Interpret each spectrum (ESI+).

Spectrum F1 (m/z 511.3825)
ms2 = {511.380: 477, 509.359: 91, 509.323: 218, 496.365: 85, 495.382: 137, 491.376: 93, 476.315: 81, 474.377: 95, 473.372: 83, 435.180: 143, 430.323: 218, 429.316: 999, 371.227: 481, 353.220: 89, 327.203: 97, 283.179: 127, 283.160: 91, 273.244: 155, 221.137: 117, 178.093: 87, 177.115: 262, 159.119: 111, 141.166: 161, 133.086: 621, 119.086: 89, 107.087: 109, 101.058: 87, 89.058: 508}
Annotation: Ion formula probably C26H55O9+. This scan alone may not settle the call. It comes off at 345 s.

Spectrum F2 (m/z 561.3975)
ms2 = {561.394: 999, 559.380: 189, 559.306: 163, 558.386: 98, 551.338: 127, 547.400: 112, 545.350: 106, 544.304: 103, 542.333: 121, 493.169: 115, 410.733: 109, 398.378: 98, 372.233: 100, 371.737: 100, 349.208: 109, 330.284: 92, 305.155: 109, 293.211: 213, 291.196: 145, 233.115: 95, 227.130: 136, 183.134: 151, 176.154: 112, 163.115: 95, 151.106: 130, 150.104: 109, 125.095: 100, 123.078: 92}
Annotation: Ion formula probably C28H58NaO9+. It comes off at 347 s.

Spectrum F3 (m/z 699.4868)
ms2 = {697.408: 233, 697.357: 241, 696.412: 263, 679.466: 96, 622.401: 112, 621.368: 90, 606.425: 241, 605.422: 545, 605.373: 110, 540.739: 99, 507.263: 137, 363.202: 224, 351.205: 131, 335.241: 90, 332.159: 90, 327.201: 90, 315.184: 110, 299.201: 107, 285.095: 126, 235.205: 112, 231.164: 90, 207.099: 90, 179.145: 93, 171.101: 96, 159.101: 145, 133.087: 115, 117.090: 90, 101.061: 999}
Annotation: Ion formula probably C35H71O13+. This scan alone may not settle the call. It comes off at 347 s.

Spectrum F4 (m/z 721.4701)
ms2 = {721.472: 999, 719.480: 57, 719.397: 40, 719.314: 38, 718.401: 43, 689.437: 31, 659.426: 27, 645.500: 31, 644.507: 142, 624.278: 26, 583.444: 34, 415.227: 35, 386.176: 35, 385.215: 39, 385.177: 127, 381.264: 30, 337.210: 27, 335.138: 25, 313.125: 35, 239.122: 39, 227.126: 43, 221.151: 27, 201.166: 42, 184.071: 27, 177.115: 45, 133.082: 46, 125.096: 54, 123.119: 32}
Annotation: Low-mass fragments fit 125.096 C8H13O+. No confident formula. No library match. It comes off at 349 s.

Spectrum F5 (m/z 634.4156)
ms2 = {632.450: 38, 631.422: 28, 631.380: 32, 617.409: 64, 616.404: (103, "C31H55N5NaO6+ (H2O lost)"), 557.442: 32, 556.446: 259, 539.403: 37, 474.374: 50, 473.375: (74, "C29H49N2O3+ (C2H8N3NaO4 lost)"), 472.361: 280, 456.361: 34, 455.354: 265, 454.354: (999, "C26H48NO5+ (C5H9N4NaO2 lost)"), 437.345: (52, "C22H46N4NaO3+ (C9H11NO4 lost)"), 436.343: 34, 424.342: 26, 295.226: 70, 291.194: (59, "C16H28NaO3+"), 257.252: 23, 172.096: 49, 155.088: 43, 154.086: (371, "C8H12NO2+"), 142.085: 129, 133.089: 29, 124.076: 33, 119.084: 24, 89.060: 50}
Annotation: Ion formula probably C31H57N5NaO7+. Another ion of the same compound would help confirm this. Confidence 0.50. It comes off at 349 s.

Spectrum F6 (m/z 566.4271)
ms2 = {566.425: (920, "C30H56N5O5+ precursor"), 563.441: 77, 563.330: 74, 553.351: 121, 539.429: 131, 538.427: 156, 481.333: 68, 454.342: (245, "C28H44N3O2+ (C2H12N2O3 lost)"), 453.346: 558, 435.255: 63, 426.354: 74, 425.337: (92, "C24H45N2O4+ (C6H11N3O lost)"), 408.316: 74, 368.098: 64, 340.261: 519, 296.242: 68, 295.241: (116, "C22H31+"), 273.249: 64, 267.248: 96, 228.179: 127, 227.176: (999, "C12H23N2O2+"), 203.106: (81, "C13H15O2+"), 200.184: 121, 199.179: 688, 163.110: 92, 123.118: 63, 86.096: (318, "C5H12N+"), 83.084: 64}
Annotation: Tentatively Viscumamide, CCC(C)C1NC(=O)C(CC(C)C)NC(=O)C(C(C)CC)NC(=O)C(CC(C)C)NC(=O)C(CC(C)C)NC1=O or a related isomer (C30H55N5O5, [M+H]+). Class: Carboxylic acids and derivatives. Confidence 0.51. It comes off at 349 s.
Ranked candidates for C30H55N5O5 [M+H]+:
CC(C)CC1NC(=O)C(CC(C)C)NC(=O)C(CC(C)C)NC(=O)C(CC(C)C)NC(=O)C(CC(C)C)NC1=O (0.19)
Viscumamide, CCC(C)C1NC(=O)C(CC(C)C)NC(=O)C(C(C)CC)NC(=O)C(CC(C)C)NC(=O)C(CC(C)C)NC1=O (0.13)
Clavatustide C, CCC(C)C1NC(=O)C(CC(C)C)NC(=O)C(CC(C)C)NC(=O)C(CC(C)C)NC(=O)C(C(C)CC)NC1=O (0.07)
Cyclo-(L-Ile-Leu-Leu-Leu-Leu), CCC(C)C1NC(=O)C(CC(C)C)NC(=O)C(CC(C)C)NC(=O)C(CC(C)C)NC(=O)C(CC(C)C)NC1=O (0.07)
something else (0.54)

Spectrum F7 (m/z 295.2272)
ms2 = {295.227: (167, "C18H31O3+ precursor"), 293.212: 50, 278.220: 163, 277.250: 45, 277.216: (999, "C18H29O2+ (H2O lost)"), 259.204: 59, 235.166: 49, 216.933: 49, 193.112: 66, 180.145: 94, 179.144: 630, 176.155: 49, 163.110: 45, 161.133: (98, "C12H17+ (C6H14O3 lost)"), 151.110: 100, 149.133: (73, "C11H17+ (C7H14O3 lost)"), 145.103: 48, 143.107: (52, "C8H15O2+ (C10H16O lost)"), 135.118: (149, "C10H15+ (C8H16O3 lost)"), 121.101: (297, "C9H13+ (C9H18O3 lost)"), 109.099: 51, 107.087: 71, 99.080: (180, "C6H11O+ (C12H20O2 lost)"), 95.085: (46, "C7H11+"), 93.070: (108, "C7H9+"), 83.084: 51, 81.069: (82, "C6H9+"), 79.055: (116, "C6H7+")}
Annotation: A weak lead: FA 18:3;O, C18H30O3, [M+H]+. Confidence 0.51. It comes off at 352 s.

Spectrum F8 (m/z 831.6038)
ms2 = {831.604: (320, "C42H87O15+ precursor"), 829.486: 54, 828.442: 38, 737.495: 38, 719.493: 50, 523.385: (65, "C27H55O9+"), 465.339: 112, 425.308: 64, 407.300: (166, "C21H43O7+"), 369.283: 39, 349.258: (218, "C18H37O6+"), 320.231: 40, 309.224: 43, 292.220: 88, 291.219: 406, 234.180: 146, 233.175: (659, "C12H25O4+"), 231.159: (75, "C12H23O4+"), 191.127: (42, "C9H19O4+"), 176.137: 127, 175.132: (999, "C9H19O3+"), 173.118: (59, "C9H17O3+"), 171.117: 40, 135.119: 37, 118.093: 104, 117.090: (848, "C6H13O2+"), 115.076: 67, 99.078: 96}
Annotation: Likely CC(O)COC(C)COC(C)COC(C)COC(C)COC(C)COC(C)COC(C)COC(C)COC(C)COC(C)COC(C)COC(C)COC(C)CO (C42H86O15, [M+H]+). Class: Organooxygen compounds. Confidence 0.74. It comes off at 353 s.
Ranked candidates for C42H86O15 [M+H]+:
CC(O)COC(C)COC(C)COC(C)COC(C)COC(C)COC(C)COC(C)COC(C)COC(C)COC(C)COC(C)COC(C)COC(C)CO (0.74)
something else (0.26)

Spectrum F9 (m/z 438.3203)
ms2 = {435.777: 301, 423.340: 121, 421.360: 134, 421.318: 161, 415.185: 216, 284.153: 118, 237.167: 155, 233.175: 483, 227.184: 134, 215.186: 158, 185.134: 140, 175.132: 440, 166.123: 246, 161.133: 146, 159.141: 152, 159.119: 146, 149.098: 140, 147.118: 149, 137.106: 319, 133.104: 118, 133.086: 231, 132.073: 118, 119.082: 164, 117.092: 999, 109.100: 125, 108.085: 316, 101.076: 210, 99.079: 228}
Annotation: Ion formula probably C25H44NO5+. This scan alone may not settle the call. It comes off at 353 s.

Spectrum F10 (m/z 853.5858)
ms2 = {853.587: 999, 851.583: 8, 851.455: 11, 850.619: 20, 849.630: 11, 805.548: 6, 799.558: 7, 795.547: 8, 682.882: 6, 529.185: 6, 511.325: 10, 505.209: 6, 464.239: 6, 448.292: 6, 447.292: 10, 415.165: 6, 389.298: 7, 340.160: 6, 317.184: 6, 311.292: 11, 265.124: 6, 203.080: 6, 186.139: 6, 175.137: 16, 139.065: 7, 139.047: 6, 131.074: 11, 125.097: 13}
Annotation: Ion formula probably C42H86NaO15+. Another ion of the same compound would help confirm this. It comes off at 354 s.

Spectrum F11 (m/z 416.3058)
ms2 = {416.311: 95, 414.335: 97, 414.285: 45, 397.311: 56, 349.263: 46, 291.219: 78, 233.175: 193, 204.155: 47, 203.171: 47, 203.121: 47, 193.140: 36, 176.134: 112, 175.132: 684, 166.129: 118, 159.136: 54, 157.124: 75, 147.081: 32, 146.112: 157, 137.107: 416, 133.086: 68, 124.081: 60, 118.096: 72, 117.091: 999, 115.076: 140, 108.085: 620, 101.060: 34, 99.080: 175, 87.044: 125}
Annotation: Low-mass fragments fit 137.107 C8H13N2+, 133.086 C6H13O3+, 117.091 C6H13O2+, 99.080 C6H11O+, 87.044 C4H7O2+. No confident formula. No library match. It comes off at 355 s.

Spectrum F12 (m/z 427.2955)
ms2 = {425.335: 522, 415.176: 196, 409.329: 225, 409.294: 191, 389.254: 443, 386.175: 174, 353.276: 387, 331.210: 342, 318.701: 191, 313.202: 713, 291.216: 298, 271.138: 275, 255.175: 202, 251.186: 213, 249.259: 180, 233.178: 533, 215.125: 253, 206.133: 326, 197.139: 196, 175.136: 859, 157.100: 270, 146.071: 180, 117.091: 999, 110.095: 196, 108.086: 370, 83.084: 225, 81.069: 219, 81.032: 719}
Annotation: Ion formula probably C26H39N2O3+. It comes off at 356 s.

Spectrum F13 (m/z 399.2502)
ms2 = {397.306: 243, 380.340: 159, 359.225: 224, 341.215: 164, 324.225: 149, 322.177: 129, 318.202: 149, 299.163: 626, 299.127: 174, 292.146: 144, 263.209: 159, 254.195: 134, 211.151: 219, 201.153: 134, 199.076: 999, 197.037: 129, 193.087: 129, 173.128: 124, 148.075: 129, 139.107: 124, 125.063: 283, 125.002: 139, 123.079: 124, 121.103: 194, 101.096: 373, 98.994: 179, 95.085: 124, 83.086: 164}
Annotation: Low-mass fragments fit 101.096 C6H13O+, 83.086 C6H11+. No confident formula. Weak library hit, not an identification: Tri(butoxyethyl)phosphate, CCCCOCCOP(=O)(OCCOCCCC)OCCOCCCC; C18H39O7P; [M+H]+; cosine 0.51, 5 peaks. It comes off at 356 s.

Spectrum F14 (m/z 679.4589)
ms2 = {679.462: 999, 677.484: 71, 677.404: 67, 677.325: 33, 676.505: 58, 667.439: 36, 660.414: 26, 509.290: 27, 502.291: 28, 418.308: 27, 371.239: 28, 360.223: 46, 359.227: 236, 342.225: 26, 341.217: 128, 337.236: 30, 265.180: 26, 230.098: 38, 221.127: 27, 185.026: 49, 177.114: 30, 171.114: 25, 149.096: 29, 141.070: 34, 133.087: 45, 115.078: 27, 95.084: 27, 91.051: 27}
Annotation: Ion formula probably C33H68NaO12+. Another ion of the same compound would help confirm this. It comes off at 357 s.

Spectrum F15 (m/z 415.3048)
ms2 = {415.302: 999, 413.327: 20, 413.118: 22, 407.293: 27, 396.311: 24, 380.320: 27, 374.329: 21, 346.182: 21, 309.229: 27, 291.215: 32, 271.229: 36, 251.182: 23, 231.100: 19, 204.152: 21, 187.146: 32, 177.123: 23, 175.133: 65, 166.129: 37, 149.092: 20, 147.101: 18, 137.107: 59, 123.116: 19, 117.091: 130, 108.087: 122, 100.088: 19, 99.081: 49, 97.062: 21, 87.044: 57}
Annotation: Low-mass fragments fit 149.092 C5H13N2O3+, 147.101 C7H15O3+, 137.107 C8H13N2+, 123.116 C9H15+, 117.091 C6H13O2+, 87.044 C4H7O2+. No confident formula. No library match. It comes off at 358 s.
